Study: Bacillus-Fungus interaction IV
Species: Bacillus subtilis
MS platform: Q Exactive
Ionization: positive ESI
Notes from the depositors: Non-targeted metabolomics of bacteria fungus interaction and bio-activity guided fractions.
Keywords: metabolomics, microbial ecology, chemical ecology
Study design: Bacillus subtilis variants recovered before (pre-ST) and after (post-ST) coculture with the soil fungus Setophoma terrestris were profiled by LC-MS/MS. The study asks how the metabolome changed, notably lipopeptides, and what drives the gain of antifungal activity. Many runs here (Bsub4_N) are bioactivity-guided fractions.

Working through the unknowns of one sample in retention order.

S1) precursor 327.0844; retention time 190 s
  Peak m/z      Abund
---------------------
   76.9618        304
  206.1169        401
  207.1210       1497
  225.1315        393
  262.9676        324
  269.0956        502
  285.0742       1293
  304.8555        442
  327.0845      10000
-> The ion is C16H16NaO6+. Another ion of the same compound would help confirm this.

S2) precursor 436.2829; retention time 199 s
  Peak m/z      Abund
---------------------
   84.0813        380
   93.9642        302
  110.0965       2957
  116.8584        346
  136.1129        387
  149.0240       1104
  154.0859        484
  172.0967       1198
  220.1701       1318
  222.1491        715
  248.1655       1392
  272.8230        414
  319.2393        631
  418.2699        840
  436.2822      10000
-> Fragments with one fitting formula: 136.1129 C9H14N+, 110.0965 C7H12N+, 84.0813 C5H10N+. Ranked ion formulas (unconfirmed): C26H39NNaO3+ (score 0.14, explains 78%). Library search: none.

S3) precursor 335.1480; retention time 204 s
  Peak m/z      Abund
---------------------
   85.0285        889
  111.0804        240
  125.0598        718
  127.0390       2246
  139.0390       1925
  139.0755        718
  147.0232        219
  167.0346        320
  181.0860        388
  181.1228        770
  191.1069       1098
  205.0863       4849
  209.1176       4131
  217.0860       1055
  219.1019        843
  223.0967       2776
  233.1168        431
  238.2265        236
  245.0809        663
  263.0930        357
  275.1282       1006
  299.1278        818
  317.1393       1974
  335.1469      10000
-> Mass differences fit 2 H2O to 299.1278. Ranked ion formulas (unconfirmed): C18H23O6+ (score 0.89, explains 97%). The first would be C18H22O6 as [M+H]+. If C18H23O6+: fragment formulas: 317.1393 C18H21O5+, 299.1278 C18H19O4+, 275.1282 C16H19O4+, 245.0809 C14H13O4+, 233.1168 C14H17O3+, 223.0967 C12H15O4+, 219.1019 C13H15O3+, 217.0860 C13H13O3+, 209.1176 C12H17O3+, 205.0863 C12H13O3+, 191.1069 C12H15O2+, 181.1228 C11H17O2+, 181.0860 C10H13O3+, 167.0346 C8H7O4+, 139.0755 C8H11O2+, 139.0390 C7H7O3+, 127.0390 C6H7O3+, 125.0598 C7H9O2+, 111.0804 C7H11O+, 85.0285 C4H5O2+. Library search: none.

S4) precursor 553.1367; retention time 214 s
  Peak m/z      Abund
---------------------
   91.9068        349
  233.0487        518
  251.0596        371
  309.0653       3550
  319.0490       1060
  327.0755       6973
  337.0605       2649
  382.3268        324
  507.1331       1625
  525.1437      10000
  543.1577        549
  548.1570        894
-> Ranked ion formulas (unconfirmed): C25H29O12S+ (score 0.49, explains 73%). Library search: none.

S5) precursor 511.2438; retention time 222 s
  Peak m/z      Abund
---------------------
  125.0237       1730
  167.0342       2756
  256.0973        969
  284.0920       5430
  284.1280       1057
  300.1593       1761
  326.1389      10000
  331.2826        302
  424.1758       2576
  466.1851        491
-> Ion formula probably C28H35N2O7+. Confidence 0.72.
Annotated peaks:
- 125.0237 C6H5O3+
- 167.0342 C8H7O4+
- 256.0973 C15H14NO3+
- 284.0920 C16H14NO4+
- 284.1280 C17H18NO3+
- 300.1593 C18H22NO3+
- 326.1389 C19H20NO4+ loss of C9H15NO3
- 424.1758 C24H26NO6+ loss of C4H9NO
- 466.1851 C26H28NO7+ loss of C2H7N
